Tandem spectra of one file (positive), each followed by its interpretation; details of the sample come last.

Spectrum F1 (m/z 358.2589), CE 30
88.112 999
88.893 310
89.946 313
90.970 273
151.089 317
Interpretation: Best ion formula, uncertain: C19H36NO5+. This scan alone may not settle the call. Much of the strong signal is not assigned to this ion. The spectrum may be mixed. Retention time: 776 s.

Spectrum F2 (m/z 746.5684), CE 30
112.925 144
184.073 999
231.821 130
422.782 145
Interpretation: Ion C41H81NO8P+, likely [M+H]+ of C41H80NO8P; structure open. Class: Glycerophospholipids. Retention time: 784 s.
Peak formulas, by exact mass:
184.073 C5H15NO4P+

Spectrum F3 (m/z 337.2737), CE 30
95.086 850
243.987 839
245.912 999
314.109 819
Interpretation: Best ion formula, uncertain: C21H37O3+. Possibly formed in the source. Much of the strong signal is not assigned to this ion. Retention time: 782 s.

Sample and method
Sample origin: Caenorhabditis elegans
Instrument: Thermo Orbitrap ID-X Tribrid
Study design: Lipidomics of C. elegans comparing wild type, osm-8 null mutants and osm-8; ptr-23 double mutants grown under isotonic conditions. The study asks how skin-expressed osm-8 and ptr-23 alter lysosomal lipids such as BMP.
Medium: NGM plates with OP50, 51 mM NaCl
Genotype: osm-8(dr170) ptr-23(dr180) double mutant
Time: day 1 adult
Method: positive mode lipidomics, C18
Material: whole worms (day 1 adults)
Title: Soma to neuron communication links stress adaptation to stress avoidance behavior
